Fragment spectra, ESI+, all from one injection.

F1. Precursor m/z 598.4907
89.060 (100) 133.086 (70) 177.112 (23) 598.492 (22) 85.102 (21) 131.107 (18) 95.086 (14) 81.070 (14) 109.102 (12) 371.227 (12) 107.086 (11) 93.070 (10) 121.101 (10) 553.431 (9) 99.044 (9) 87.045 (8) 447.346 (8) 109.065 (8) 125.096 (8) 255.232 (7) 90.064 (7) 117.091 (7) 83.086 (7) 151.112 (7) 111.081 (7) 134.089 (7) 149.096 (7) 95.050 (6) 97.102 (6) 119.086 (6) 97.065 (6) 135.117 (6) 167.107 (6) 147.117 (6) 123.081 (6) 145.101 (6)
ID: Best ion formula, uncertain: C31H68NO9+. This scan alone may not settle the call. tR 5.6 min.
Fragment ions: m/z 598.492 C31H68NO9+ (precursor); m/z 553.431 C29H61O9+ loss of C2H7N; m/z 371.227 C16H35O9+; m/z 255.232 C16H31O2+; m/z 167.107 C10H15O2+; m/z 151.112 C10H15O+; m/z 147.117 C11H15+; m/z 145.101 C11H13+; m/z 135.117 C10H15+; m/z 131.107 C7H15O2+; m/z 119.086 C9H11+; m/z 117.091 C6H13O2+; m/z 111.081 C7H11O+; m/z 109.102 C8H13+; m/z 109.065 C7H9O+; m/z 107.086 C8H11+; m/z 99.044 C5H7O2+; m/z 97.102 C7H13+; m/z 97.065 C6H9O+; m/z 95.086 C7H11+; m/z 95.050 C6H7O+; m/z 93.070 C7H9+; m/z 87.045 C4H7O2+; m/z 85.102 C6H13+; m/z 83.086 C6H11+; m/z 81.070 C6H9+
Possible structures for C31H64O9 [M+NH4]+ (probability): CCCCCCCCCCCCCCCOCCOCCOCCOCCOCCOCCOCCOCCO: 0.24; CCCCCCCCCCCCOCCOCCOCCOCCOCCOCCOCCOCCOC(C)C: 0.03; not listed: 0.73

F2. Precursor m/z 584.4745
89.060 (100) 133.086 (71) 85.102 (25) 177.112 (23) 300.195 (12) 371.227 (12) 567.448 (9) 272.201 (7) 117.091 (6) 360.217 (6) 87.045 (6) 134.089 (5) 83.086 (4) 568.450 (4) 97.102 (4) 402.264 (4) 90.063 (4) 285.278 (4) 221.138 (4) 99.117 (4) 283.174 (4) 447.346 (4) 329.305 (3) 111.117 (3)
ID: C30H66NO9+; most likely C30H62O9 as [M+NH4]+. No structure assigned. This scan alone may not settle the call. tR 5.7 min.
Fragment ions: m/z 567.448 C30H63O9+ loss of NH3; m/z 371.227 C16H35O9+; m/z 285.278 C18H37O2+; m/z 272.201 C18H26NO+; m/z 221.138 C10H21O5+; m/z 177.112 C8H17O4+; m/z 117.091 C6H13O2+; m/z 97.102 C7H13+; m/z 89.060 C4H9O2+; m/z 87.045 C4H7O2+; m/z 85.102 C6H13+; m/z 83.086 C6H11+
Possible structures for C30H62O9 [M+NH4]+ (probability): CCCCCCCCCCCCCCOCCOCCOCCOCCOCCOCCOCCOCCO: 0.28; not listed: 0.72

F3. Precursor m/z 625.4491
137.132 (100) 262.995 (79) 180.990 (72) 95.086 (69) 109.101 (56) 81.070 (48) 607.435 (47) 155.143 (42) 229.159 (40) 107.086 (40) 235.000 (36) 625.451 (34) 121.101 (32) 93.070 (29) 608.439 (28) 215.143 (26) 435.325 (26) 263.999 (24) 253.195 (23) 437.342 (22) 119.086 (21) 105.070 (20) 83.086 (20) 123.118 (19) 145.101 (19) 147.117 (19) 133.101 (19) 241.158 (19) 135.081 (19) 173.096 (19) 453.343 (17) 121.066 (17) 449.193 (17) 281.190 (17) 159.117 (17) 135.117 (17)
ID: Small ions: 159.117 C12H15+, 147.117 C11H15+, 145.101 C11H13+, 137.132 C10H17+, 135.117 C10H15+, 119.086 C9H11+, 109.101 C8H13+, 107.086 C8H11+, 105.070 C8H9+, 95.086 C7H11+, 93.070 C7H9+, 83.086 C6H11+, 81.070 C6H9+. No confident formula. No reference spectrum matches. tR 5.7 min.

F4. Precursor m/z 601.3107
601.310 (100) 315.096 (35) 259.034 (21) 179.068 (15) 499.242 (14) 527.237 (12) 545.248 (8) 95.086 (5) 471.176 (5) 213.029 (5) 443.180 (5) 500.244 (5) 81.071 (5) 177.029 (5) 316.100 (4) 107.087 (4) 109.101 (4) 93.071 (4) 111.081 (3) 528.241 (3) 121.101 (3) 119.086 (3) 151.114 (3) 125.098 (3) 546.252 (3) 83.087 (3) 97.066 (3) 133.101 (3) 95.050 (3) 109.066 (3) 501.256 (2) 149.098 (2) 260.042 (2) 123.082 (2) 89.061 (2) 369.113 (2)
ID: C28H51NaO10P+; most likely C28H51O10P as [M+Na]+. No structure assigned. This scan alone may not settle the call. tR 5.7 min.
Fragment ions: m/z 601.310 C28H51NaO10P+ (precursor); m/z 545.248 C24H43NaO10P+ loss of C4H8; m/z 527.237 C24H41NaO9P+ loss of C4H10O; m/z 499.242 C23H41NaO8P+; m/z 471.176 C20H33NaO9P+; m/z 443.180 C19H33NaO8P+; m/z 315.096 C12H21NaO6P+; m/z 259.034 C8H13NaO6P+; m/z 213.029 C7H11NaO4P+; m/z 179.068 C8H12NaO3+; m/z 177.029 C4H11NaO4P+; m/z 119.086 C9H11+; m/z 111.081 C7H11O+; m/z 109.101 C8H13+; m/z 95.086 C7H11+; m/z 95.050 C6H7O+

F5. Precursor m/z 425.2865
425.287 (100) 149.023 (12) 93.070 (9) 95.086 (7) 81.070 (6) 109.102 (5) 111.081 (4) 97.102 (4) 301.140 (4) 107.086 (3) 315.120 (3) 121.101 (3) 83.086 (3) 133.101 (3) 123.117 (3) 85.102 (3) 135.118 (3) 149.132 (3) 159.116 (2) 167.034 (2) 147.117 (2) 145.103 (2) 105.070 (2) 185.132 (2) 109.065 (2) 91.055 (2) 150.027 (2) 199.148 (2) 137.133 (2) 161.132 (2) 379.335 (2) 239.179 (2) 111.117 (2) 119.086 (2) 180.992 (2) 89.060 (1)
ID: The ion is C22H42NaO6+. This ion alone may not settle the call. tR 5.7 min.
Fragment ions: m/z 425.287 C22H42NaO6+ (precursor); m/z 199.148 C15H19+; m/z 185.132 C14H17+; m/z 161.132 C12H17+; m/z 159.116 C12H15+; m/z 149.132 C11H17+; m/z 147.117 C11H15+; m/z 137.133 C10H17+; m/z 123.117 C9H15+; m/z 119.086 C9H11+; m/z 111.117 C8H15+; m/z 111.081 C7H11O+; m/z 109.102 C8H13+; m/z 109.065 C7H9O+; m/z 107.086 C8H11+; m/z 105.070 C8H9+; m/z 97.102 C7H13+; m/z 95.086 C7H11+; m/z 93.070 C7H9+; m/z 91.055 C7H7+; m/z 85.102 C6H13+; m/z 83.086 C6H11+; m/z 81.070 C6H9+

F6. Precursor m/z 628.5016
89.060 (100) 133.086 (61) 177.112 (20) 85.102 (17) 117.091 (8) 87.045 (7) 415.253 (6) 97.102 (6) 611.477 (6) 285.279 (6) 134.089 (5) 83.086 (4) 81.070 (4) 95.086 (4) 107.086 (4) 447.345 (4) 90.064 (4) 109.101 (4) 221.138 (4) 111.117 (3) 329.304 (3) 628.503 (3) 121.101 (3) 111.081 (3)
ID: [M+NH4]+ of C32H66O10; a weak lead is CCCCCCCCCCCCCCOCCOCCOCCOCCOCCOCCOCCOCCOCCO or something close to it. Likely class: Organooxygen compounds. tR 5.8 min.
Fragment ions: m/z 628.503 C32H70NO10+ (precursor); m/z 415.253 C18H39O10+; m/z 285.279 C18H37O2+; m/z 177.112 C8H17O4+; m/z 117.091 C6H13O2+; m/z 107.086 C8H11+; m/z 97.102 C7H13+; m/z 95.086 C7H11+; m/z 89.060 C4H9O2+; m/z 87.045 C4H7O2+; m/z 85.102 C6H13+; m/z 83.086 C6H11+; m/z 81.070 C6H9+
Possible structures for C32H66O10 [M+NH4]+ (probability): CCCCCCCCCCCCCCOCCOCCOCCOCCOCCOCCOCCOCCOCCO: 0.61; not listed: 0.39

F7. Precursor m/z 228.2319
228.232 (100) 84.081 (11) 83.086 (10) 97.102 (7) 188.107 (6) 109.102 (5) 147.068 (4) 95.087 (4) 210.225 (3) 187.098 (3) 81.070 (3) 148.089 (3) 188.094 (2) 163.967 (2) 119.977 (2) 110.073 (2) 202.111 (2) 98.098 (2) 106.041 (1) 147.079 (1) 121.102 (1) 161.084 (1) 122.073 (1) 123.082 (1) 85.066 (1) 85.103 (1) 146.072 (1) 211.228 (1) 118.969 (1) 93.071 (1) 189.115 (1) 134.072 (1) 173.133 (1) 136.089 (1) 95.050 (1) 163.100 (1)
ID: C14H30NO+; most likely C14H29NO as [M+H]+. No structure assigned. tR 5.8 min.

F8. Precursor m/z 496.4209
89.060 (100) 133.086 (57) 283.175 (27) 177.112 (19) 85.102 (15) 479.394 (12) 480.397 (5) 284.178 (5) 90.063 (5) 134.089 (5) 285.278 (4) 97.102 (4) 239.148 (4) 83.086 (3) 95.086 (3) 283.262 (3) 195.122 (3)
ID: C26H58NO7+; most likely C26H54O7 as [M+NH4]+. No structure assigned. tR 5.8 min.
Fragment ions: m/z 479.394 C26H55O7+ loss of NH3; m/z 283.175 C12H27O7+; m/z 85.102 C6H13+
Possible structures for C26H54O7 [M+NH4]+ (probability): 3,6,9,12,15,18-Hexaoxadotriacontan-1-ol, CCCCCCCCCCCCCCOCCOCCOCCOCCOCCOCCO: 0.30; CCCCCCCCCCCCC(C)OCCOCCOCCOCCOCCOCCO (in silico): 0.07; not listed: 0.63

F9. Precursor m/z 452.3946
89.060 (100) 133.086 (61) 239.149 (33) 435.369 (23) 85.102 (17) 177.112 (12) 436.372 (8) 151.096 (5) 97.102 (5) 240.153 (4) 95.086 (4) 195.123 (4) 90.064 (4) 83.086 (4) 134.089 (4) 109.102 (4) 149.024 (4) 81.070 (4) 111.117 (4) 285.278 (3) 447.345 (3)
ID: [M+NH4]+ of C24H50O6; a weak lead is CCCCCCCCCCCCCCOCCOCCOCCOCCOCCO or something close to it. Likely class: Organooxygen compounds. tR 5.8 min.
Fragment ions: m/z 435.369 C24H51O6+ loss of NH3; m/z 239.149 C10H23O6+; m/z 195.123 C8H19O5+; m/z 151.096 C6H15O4+; m/z 97.102 C7H13+; m/z 95.086 C7H11+; m/z 85.102 C6H13+; m/z 83.086 C6H11+
Possible structures for C24H50O6 [M+NH4]+ (probability): CCCCCCCCCCCCCCOCCOCCOCCOCCOCCO: 0.54; not listed: 0.46

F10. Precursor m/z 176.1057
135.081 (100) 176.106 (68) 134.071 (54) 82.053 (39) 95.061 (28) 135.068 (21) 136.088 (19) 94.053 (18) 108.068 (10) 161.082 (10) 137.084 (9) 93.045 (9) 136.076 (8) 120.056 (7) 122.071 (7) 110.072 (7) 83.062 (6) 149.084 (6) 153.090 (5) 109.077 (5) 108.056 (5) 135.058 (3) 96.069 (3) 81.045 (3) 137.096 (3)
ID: Small ions: 134.071 C7H8N3+, 122.071 C6H8N3+, 120.056 C6H6N3+. No confident formula. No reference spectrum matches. tR 5.8 min.

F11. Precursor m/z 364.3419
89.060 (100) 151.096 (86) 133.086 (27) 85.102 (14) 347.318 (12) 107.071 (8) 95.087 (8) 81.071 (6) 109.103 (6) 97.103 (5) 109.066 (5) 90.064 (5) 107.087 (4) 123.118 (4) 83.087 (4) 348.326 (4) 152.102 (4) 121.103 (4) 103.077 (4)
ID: Best ion formula, uncertain: C20H46NO4+. This scan alone may not settle the call. tR 5.8 min.
Fragment ions: m/z 151.096 C6H15O4+; m/z 107.071 C4H11O3+; m/z 85.102 C6H13+
Possible structures for C20H42O4 [M+NH4]+ (probability): 2-[2-(2-tetradecoxyethoxy)ethoxy]ethanol, CCCCCCCCCCCCCCOCCOCCOCCO: 0.28; 2-[2-(2-tetradecan-2-yloxyethoxy)ethoxy]ethanol, CCCCCCCCCCCCC(C)OCCOCCOCCO: 0.04; not listed: 0.68

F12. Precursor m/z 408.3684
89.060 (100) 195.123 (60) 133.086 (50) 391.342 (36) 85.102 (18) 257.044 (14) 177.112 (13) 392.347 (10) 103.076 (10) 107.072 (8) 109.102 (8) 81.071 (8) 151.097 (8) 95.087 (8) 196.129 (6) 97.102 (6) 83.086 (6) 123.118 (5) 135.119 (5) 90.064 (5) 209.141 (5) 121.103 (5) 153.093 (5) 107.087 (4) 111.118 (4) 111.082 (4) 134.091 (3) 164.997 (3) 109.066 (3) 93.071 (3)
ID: [M+NH4]+ of C22H46O5; a weak lead is 2-[2-[2-(2-tetradecoxyethoxy)ethoxy]ethoxy]ethanol, CCCCCCCCCCCCCCOCCOCCOCCOCCO or something close to it. Likely class: Organooxygen compounds. tR 5.8 min.
Fragment ions: m/z 391.342 C22H47O5+ loss of NH3; m/z 195.123 C8H19O5+; m/z 151.097 C6H15O4+; m/z 109.102 C8H13+; m/z 103.076 C5H11O2+; m/z 97.102 C7H13+; m/z 85.102 C6H13+; m/z 83.086 C6H11+
Possible structures for C22H46O5 [M+NH4]+ (probability): 2-[2-[2-(2-tetradecoxyethoxy)ethoxy]ethoxy]ethanol, CCCCCCCCCCCCCCOCCOCCOCCOCCO: 0.68; not listed: 0.32

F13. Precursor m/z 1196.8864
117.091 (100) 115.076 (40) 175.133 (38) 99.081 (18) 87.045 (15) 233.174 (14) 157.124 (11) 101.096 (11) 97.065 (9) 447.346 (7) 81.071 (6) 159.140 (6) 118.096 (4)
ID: [M+NH4]+ of C60H122O21; best candidate, uncertain: CC(O)COC(C)COC(C)COC(C)COC(C)COC(C)COC(C)COC(C)COC(C)COC(C)COC(C)COC(C)COC(C)COC(C)COC(C)COC(C)COC(C)COC(C)COC(C)COC(C)CO. tR 5.8 min.
Fragment ions: m/z 447.346 C28H47O4+; m/z 233.174 C12H25O4+; m/z 175.133 C9H19O3+; m/z 117.091 C6H13O2+; m/z 115.076 C6H11O2+; m/z 101.096 C6H13O+; m/z 99.081 C6H11O+; m/z 97.065 C6H9O+; m/z 87.045 C4H7O2+
Possible structures for C60H122O21 [M+NH4]+ (probability): CC(O)COC(C)COC(C)COC(C)COC(C)COC(C)COC(C)COC(C)COC(C)COC(C)COC(C)COC(C)COC(C)COC(C)COC(C)COC(C)COC(C)COC(C)COC(C)COC(C)CO: 0.66; not listed: 0.34

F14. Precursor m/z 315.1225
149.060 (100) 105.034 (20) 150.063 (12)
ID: [M+H]+ of C18H18O5; probably Diethylene glycol dibenzoate, O=C(OCCOCCOC(=O)c1ccccc1)c1ccccc1 or a near isomer. tR 5.8 min.
Fragment ions: m/z 149.060 C9H9O2+; m/z 105.034 C7H5O+
Possible structures for C18H18O5 [M+H]+ (probability): Diethylene glycol dibenzoate, O=C(OCCOCCOC(=O)c1ccccc1)c1ccccc1: 0.42; not listed: 0.58

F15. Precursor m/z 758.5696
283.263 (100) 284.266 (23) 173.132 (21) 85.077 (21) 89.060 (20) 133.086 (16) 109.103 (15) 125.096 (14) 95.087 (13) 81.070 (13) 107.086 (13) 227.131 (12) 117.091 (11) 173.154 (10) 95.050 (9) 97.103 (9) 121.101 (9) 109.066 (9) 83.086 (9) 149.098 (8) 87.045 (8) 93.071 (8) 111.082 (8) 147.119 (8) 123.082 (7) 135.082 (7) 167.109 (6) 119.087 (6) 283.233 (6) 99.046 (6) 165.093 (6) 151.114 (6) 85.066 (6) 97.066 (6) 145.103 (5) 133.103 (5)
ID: Small ions: 173.154 C10H21O2+, 173.132 C13H17+, 117.091 C6H13O2+, 109.066 C7H9O+, 107.086 C8H11+, 95.050 C6H7O+, 89.060 C4H9O2+, 85.077 C4H9N2+, 83.086 C6H11+, 81.070 C6H9+. Possible markers: 89.060 (polyethylene glycol unit). No confident formula. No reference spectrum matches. tR 5.8 min.

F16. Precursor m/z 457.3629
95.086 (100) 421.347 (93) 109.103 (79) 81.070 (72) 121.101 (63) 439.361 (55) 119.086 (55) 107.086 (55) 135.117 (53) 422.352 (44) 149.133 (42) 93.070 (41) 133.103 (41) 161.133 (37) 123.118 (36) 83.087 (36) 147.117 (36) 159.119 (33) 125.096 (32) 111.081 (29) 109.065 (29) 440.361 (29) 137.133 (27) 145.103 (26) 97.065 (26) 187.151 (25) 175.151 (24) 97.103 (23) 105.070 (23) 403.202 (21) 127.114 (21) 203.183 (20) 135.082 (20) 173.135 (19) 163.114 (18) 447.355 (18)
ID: Small ions: 161.133 C12H17+, 149.133 C11H17+, 147.117 C11H15+, 137.133 C10H17+, 135.117 C10H15+, 119.086 C9H11+, 111.081 C7H11O+, 109.065 C7H9O+, 107.086 C8H11+, 105.070 C8H9+, 97.065 C6H9O+, 95.086 C7H11+, 93.070 C7H9+, 81.070 C6H9+. No confident formula. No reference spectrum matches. tR 5.8 min.

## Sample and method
Source given for the study: Bike
Acquired on: Q Exactive
Study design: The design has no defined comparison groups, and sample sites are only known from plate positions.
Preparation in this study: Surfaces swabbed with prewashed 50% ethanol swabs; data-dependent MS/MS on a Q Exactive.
Setting: bike and helmet surfaces
Material: swab of bike, helmet or lock surface
Extract: 50% ethanol swab
Data set: Wide MS Course Human Habitat Group 1
